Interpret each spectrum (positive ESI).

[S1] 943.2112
strong (>30%): 479.1162 [C20H24NaO12+] 943.2130 [precursor]
medium (5-30%): 317.0633 [C14H14NaO7+] 334.7862 334.8208 487.0792 781.1575 [C35H34NaO19+ (C6H10O5 lost)]
weak (<5%): 185.0426 [C6H10NaO5+] 423.1899 698.5820
Annotation: [M+Na]+ of C41H44O24; a weak lead is O=C(C=Cc1ccc(O)c(O)c1)OC1C(OC2C(Oc3c(-c4ccc(O)c(O)c4)oc4cc(OC5OC(CO)C(O)C(O)C5O)cc(O)c4c3=O)OC(CO)C(O)C2O)OCC(O)C1O or something close to it. Class: Flavonoids. Confidence 0.52. It comes off at 3.5 min.
Structure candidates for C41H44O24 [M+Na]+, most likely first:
O=C(C=Cc1ccc(O)c(O)c1)OC1C(OC2C(Oc3c(-c4ccc(O)c(O)c4)oc4cc(OC5OC(CO)C(O)C(O)C5O)cc(O)c4c3=O)OC(CO)C(O)C2O)OCC(O)C1O (0.37)
other (0.63)

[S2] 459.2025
strong (>30%): 165.0910 [C10H13O2+] 287.2004 [C19H27O2+ (C6H4O6 lost)] 347.1641 [C23H23O3+ (C2H8O5 lost)] 359.1636 [C24H23O3+ (CH8O5 lost)] 365.1753 [C23H25O4+ (C2H6O4 lost)] 377.1743 [C24H25O4+ (CH6O4 lost)] 459.1992 [precursor]
medium (5-30%): 137.0962 [C9H13O+] 395.1845 [C24H27O5+ (CH2O2 + H2O lost)] 413.1962 [C24H29O6+ (CH2O2 lost)]
Annotation: Ion formula probably C25H31O8+. Confidence 0.84. It comes off at 4.3 min.

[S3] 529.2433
strong (>30%): 397.2010 [C24H29O5+ (C5H8O4 lost)] 529.2395 [precursor]
medium (5-30%): 87.0444 [C4H7O2+] 123.0440 [C7H7O2+] 343.1685 361.1804 [C24H25O3+ (C5H12O6 lost)] 367.2045 [C27H27O+ (C2H10O8 lost)] 379.1906 [C24H27O4+ (C5H10O5 lost)] 475.2137 [C29H31O6+ (3 H2O lost)] 493.2222 [C29H33O7+ (2 H2O lost)]
Annotation: C29H37O9+; most likely C29H36O9 as [M+H]+. No structure assigned. Class: Steroids and steroid derivatives. Confidence 0.84. It comes off at 4.5 min.

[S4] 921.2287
strong (>30%): 163.0390 [C9H7O3+] 277.0706 [C14H13O6+] 295.0812 [C14H15O7+] 303.0498 [C15H11O7+]
medium (5-30%): 97.0289 [C5H5O2+] 115.0392 [C5H7O3+] 217.0496 [C12H9O4+] 231.0648 [C13H11O4+] 241.0499 [C14H9O4+] 465.1032 [C21H21O12+]
Annotation: [M+H]+ of C41H44O24; a weak lead is O=C(C=Cc1ccc(O)c(O)c1)OC1C(OC2C(Oc3c(-c4ccc(O)c(O)c4)oc4cc(OC5OC(CO)C(O)C(O)C5O)cc(O)c4c3=O)OC(CO)C(O)C2O)OCC(O)C1O or something close to it. Class: Flavonoids. Confidence 0.53. It comes off at 1.9 min.
Structure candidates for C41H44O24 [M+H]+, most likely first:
O=C(C=Cc1ccc(O)c(O)c1)OC1C(OC2C(Oc3c(-c4ccc(O)c(O)c4)oc4cc(OC5OC(CO)C(O)C(O)C5O)cc(O)c4c3=O)OC(CO)C(O)C2O)OCC(O)C1O (0.43)
other (0.57)

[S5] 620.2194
strong (>30%): 279.0865 [C14H15O6+]
medium (5-30%): 97.0290 [C5H5O2+] 115.0393 [C5H7O3+] 147.0441 [C9H7O2+] 165.0547 [C9H9O3+] 441.1392 [C20H25O11+ (C6H13NO5 lost)]
weak (<5%): 85.0289
Annotation: C26H38NO16+; most likely C26H34O16 as [M+NH4]+. No structure assigned. Confidence 0.77. It comes off at 3.4 min.

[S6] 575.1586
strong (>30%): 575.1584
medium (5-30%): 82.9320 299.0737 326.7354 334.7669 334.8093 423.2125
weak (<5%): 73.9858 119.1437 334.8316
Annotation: Ion formula probably C22H32NaO16+. It comes off at 2.9 min.

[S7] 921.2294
strong (>30%): 163.0390 [C9H7O3+] 277.0707 [C14H13O6+] 295.0814 [C14H15O7+] 303.0499 [C15H11O7+]
medium (5-30%): 97.0289 [C5H5O2+] 115.0393 [C5H7O3+] 217.0495 [C12H9O4+] 241.0490 [C14H9O4+] 259.0602 [C14H11O5+] 465.1028 [C21H21O12+]
Annotation: [M+H]+ of C41H44O24; a weak lead is O=C(C=Cc1ccc(O)c(O)c1)OC1C(OC2C(Oc3c(-c4ccc(O)c(O)c4)oc4cc(OC5OC(CO)C(O)C(O)C5O)cc(O)c4c3=O)OC(CO)C(O)C2O)OCC(O)C1O or something close to it. Class: Flavonoids. Confidence 0.53. It comes off at 3.5 min.
Structure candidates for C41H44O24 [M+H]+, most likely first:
O=C(C=Cc1ccc(O)c(O)c1)OC1C(OC2C(Oc3c(-c4ccc(O)c(O)c4)oc4cc(OC5OC(CO)C(O)C(O)C5O)cc(O)c4c3=O)OC(CO)C(O)C2O)OCC(O)C1O (0.32)
other (0.68)

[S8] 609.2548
strong (>30%): 329.1534 [C23H21O2+] 347.1641 365.1746 [C23H25O4+] 609.2547 [precursor]
medium (5-30%): 123.0807 [C8H11O+] 175.0752 [C11H11O2+] 237.0911 [C16H13O2+] 305.1527 [C21H21O2+] 319.1689 [C22H23O2+] 383.1853 [C23H27O5+]
Annotation: C30H41O13+; most likely C30H40O13 as [M+H]+. No structure assigned. Confidence 0.83. It comes off at 4.0 min.

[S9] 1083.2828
strong (>30%): 163.0388 [C9H7O3+] 277.0705 [C14H13O6+] 295.0813 [C14H15O7+] 303.0499 [C15H11O7+]
medium (5-30%): 97.0289 [C5H5O2+] 115.0395 [C5H7O3+] 217.0495 [C12H9O4+] 241.0493 [C14H9O4+] 457.1362 [C20H25O12+] 465.1037 [C21H21O12+]
Annotation: Ion formula probably C47H55O29+. Class: Flavonoids. Confidence 0.86. It comes off at 3.1 min.

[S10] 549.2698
strong (>30%): 363.1952 381.2065 [C24H29O4+ (C5H12O6 lost)] 399.2158 [C24H31O5+ (C5H10O5 lost)]
medium (5-30%): 87.0447 [C4H7O2+] 115.0393 [C5H7O3+] 133.0496 [C5H9O4+] 225.1639 [C17H21+] 345.1844 351.1964 [C23H27O3+ (C6H14O7 lost)] 549.2772
Annotation: C29H41O10+; most likely C29H40O10 as [M+H]+. No structure assigned. Class: Steroids and steroid derivatives. Confidence 0.84. It comes off at 4.7 min.

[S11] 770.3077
strong (>30%): 165.0910 [C10H13O2+] 327.1436 [C16H23O7+]
medium (5-30%): 109.0287 [C6H5O2+] 127.0390 [C6H7O3+] 137.0961 [C9H13O+] 183.1015 [C10H15O3+] 201.1121 [C10H17O4+] 309.1332 [C16H21O6+] 453.1751 [C22H29O10+] 471.1859 [C22H31O11+]
Annotation: C32H52NO20+; most likely C32H48O20 as [M+NH4]+. No structure assigned. Confidence 0.84. It comes off at 4.5 min.

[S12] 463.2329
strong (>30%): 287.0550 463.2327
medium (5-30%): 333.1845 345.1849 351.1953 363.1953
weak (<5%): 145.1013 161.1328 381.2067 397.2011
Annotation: Ion formula probably C25H35O8+. It comes off at 4.6 min.

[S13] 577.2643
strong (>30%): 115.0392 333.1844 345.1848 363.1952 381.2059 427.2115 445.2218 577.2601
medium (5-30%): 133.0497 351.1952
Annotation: Losses from the precursor: C5H8O4 to 445.2218. Small ions: 115.0392 C5H7O3+. It comes off at 4.5 min.

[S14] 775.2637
strong (>30%): 775.2620 [precursor]
medium (5-30%): 85.0289 [C4H5O2+] 117.0858 131.0861 [C10H11+] 167.0706 [C9H11O3+] 181.0501 [C9H9O4+] 334.7702 385.1282 [C21H21O7+] 670.5192 746.3244
Annotation: C32H48NaO20+; most likely C32H48O20 as [M+Na]+. No structure assigned. Another ion of the same compound would help confirm this. Confidence 0.81. It comes off at 4.7 min.

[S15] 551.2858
strong (>30%): 71.0499 [C4H7O+] 85.0290 [C4H5O2+] 129.0547 [C6H9O3+] 333.1838 351.1953 369.2054 [C23H29O4+ (C6H14O6 lost)] 387.2168 [C23H31O5+ (C6H12O5 lost)] 469.1831 551.2865 [precursor]
medium (5-30%): 377.2322 [C22H33O5+ (C7H10O5 lost)]
Annotation: C29H43O10+; most likely C29H42O10 as [M+H]+. No structure assigned. Class: Steroids and steroid derivatives. Confidence 0.92. It comes off at 4.3 min.
Structure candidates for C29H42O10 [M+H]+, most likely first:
Aspecioside, CC1OC(OC2CCC3(C)C(C2)CC2OC24C3CC(O)C2(C)C(C3=CC(=O)OC3)CCC24O)C(O)C(O)C1O (0.11)
Convallatoxin, CC1OC(OC2CCC3(C=O)C4CCC5(C)C(C6=CC(=O)OC6)CCC5(O)C4CCC3(O)C2)C(O)C(O)C1O (0.05)
Adonitoxin, CC1OC(OC2CCC3(C=O)C(CCC4C3CCC3(C)C(C5=CC(=O)OC5)C(O)CC43O)C2)C(O)C(O)C1O (0.04)
other (0.80)

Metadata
Organism: Gaultheria procumbens
Acquired on: Orbitrap Fusion
Study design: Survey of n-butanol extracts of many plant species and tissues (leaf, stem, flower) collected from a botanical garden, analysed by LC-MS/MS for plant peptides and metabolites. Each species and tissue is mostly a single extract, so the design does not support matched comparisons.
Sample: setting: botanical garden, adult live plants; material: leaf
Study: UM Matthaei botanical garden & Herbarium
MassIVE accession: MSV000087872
